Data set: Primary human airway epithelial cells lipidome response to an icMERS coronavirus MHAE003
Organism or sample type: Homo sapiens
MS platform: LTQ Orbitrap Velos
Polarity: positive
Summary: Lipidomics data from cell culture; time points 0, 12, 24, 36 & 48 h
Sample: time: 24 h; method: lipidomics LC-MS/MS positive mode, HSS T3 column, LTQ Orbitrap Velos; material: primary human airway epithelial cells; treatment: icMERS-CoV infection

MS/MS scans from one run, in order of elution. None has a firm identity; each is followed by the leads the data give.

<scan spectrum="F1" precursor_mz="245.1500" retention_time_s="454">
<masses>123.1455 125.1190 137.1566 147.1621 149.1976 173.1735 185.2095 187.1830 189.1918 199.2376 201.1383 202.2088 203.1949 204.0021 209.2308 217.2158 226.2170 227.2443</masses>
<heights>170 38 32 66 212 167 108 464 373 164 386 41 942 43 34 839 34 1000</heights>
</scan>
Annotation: Tentative composition C14H22NaO2+. This ion alone may not settle the call. Much of the strong signal is not assigned to this ion.

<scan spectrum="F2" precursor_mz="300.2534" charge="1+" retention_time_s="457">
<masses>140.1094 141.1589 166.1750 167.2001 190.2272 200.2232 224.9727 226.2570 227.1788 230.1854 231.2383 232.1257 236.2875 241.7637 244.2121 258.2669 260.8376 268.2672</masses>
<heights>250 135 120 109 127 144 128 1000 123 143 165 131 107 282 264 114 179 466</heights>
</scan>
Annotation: Composition C17H34NO3+; not identified further. A better scan would help confirm this. Much of the strong signal is not assigned to this ion.

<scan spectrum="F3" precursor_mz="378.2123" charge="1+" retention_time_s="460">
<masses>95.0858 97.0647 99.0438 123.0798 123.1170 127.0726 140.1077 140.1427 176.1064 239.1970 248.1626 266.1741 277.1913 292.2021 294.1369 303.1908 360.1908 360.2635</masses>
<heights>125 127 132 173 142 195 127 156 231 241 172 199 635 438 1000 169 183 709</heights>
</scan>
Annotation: Tentative composition C17H32NO8+. The call may need more than this one scan.

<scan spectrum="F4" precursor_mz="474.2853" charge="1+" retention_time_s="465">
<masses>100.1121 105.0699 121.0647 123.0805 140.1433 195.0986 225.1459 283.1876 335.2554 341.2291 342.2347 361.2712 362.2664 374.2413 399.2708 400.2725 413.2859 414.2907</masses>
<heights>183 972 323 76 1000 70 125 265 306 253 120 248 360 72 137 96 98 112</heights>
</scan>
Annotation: Low-mass fragments fit 140.1433 C9H18N+, 105.0699 C8H9+, 100.1121 C6H14N+.

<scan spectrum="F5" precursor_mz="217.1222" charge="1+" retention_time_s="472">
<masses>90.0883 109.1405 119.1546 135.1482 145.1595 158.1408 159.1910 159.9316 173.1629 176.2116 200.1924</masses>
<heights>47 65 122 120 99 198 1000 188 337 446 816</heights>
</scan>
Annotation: Tentative composition C14H17O2+. A better scan would help confirm this. Much of the strong signal is not assigned to this ion.

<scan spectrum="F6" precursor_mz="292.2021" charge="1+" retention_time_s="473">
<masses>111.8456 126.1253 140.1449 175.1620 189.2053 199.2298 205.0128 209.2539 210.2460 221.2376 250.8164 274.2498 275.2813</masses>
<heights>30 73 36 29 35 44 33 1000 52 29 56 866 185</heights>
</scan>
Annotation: Tentative composition C16H26N3O2+. A better scan would help confirm this.

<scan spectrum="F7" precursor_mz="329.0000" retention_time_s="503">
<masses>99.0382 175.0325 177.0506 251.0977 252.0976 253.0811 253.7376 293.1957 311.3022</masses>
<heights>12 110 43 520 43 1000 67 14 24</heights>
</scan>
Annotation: Composition C10H14KN2O4S2+; not identified further. A better scan would help confirm this. Much of the strong signal is not assigned to this ion.

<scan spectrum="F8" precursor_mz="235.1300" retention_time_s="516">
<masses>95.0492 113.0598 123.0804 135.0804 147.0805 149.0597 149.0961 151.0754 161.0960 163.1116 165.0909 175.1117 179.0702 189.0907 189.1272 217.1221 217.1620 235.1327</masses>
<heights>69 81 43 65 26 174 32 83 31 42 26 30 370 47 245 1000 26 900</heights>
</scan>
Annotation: C14H19O3+; most likely C14H18O3 as [M+H]+. No structure assigned.
Fragment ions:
95.0492 C6H7O+ (loss of C8H12O2)
113.0598 C6H9O2+ (loss of C8H10O)
123.0804 C8H11O+ (loss of C6H8O2)
135.0804 C9H11O+ (loss of C5H8O2)
149.0597 C9H9O2+ (loss of C5H10O)
151.0754 C9H11O2+ (loss of C5H8O)
163.1116 C11H15O+ (loss of C3H4O2)
179.0702 C10H11O3+ (loss of C4H8)
189.0907 C12H13O2+ (loss of C2H6O)
189.1272 C13H17O+ (loss of CH2O2)
217.1221 C14H17O2+ (loss of H2O)
235.1327 precursor

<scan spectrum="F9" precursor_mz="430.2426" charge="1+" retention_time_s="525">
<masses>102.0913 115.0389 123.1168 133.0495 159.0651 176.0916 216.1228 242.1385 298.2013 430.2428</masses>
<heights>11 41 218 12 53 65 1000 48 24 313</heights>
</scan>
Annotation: Likely COC(=O)CCC(=O)OCCN1C(C)(C)CC(OC(=O)CCC(=O)OC)CC1(C)C (C21H35NO8, [M+H]+). Likely class: Carboxylic acids and derivatives.
Possible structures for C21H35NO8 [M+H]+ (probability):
COC(=O)CCC(=O)OCCN1C(C)(C)CC(OC(=O)CCC(=O)OC)CC1(C)C (77%)
other (23%)
Fragment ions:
115.0389 C5H7O3+
123.1168 C9H15+
159.0651 C7H11O4+
176.0916 C7H14NO4+
216.1228 C10H18NO4+
242.1385 C12H20NO4+ (loss of C9H16O4)
430.2428 precursor

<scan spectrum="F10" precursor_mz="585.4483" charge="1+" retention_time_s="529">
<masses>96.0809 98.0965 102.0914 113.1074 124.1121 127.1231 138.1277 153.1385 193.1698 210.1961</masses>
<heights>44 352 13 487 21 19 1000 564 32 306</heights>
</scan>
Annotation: Low-mass fragments fit 153.1385 C9H17N2+, 138.1277 C9H16N+, 113.1074 C6H13N2+, 98.0965 C6H12N+.

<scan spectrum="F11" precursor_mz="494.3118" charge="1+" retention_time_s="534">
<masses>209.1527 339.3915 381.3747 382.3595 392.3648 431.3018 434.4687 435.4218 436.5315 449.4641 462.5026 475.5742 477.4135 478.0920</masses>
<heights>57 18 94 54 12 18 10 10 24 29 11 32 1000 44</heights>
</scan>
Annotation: Tentative composition C27H44NO7+. A better scan would help confirm this. Much of the strong signal is not assigned to this ion.

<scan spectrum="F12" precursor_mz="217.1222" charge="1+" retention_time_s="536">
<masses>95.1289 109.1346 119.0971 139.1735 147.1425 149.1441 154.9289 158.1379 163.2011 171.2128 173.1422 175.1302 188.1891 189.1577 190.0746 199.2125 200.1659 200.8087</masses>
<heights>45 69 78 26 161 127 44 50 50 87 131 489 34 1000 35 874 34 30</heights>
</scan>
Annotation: Tentative composition C14H17O2+. A better scan would help confirm this. Much of the strong signal is not assigned to this ion.

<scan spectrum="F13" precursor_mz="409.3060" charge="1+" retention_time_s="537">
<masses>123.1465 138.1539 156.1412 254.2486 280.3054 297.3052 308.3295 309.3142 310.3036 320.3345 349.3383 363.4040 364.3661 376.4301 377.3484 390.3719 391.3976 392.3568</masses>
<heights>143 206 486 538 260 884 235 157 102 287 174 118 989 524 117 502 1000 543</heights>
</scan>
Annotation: Tentative composition C23H41N2O4+. A better scan would help confirm this. Much of the strong signal is not assigned to this ion.

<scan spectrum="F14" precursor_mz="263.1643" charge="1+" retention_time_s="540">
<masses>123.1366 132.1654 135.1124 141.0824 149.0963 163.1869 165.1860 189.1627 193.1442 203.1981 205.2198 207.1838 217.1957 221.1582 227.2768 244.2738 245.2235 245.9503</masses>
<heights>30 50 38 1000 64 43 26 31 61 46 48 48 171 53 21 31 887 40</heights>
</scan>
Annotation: Composition C16H23O3+; not identified further. A better scan would help confirm this. Much of the strong signal is not assigned to this ion.

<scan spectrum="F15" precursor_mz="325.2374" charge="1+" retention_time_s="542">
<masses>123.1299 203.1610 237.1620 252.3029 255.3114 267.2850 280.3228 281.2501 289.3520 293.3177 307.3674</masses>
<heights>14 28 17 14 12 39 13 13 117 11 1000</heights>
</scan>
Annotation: Composition C19H33O4+; not identified further. A better scan would help confirm this. Much of the strong signal is not assigned to this ion.
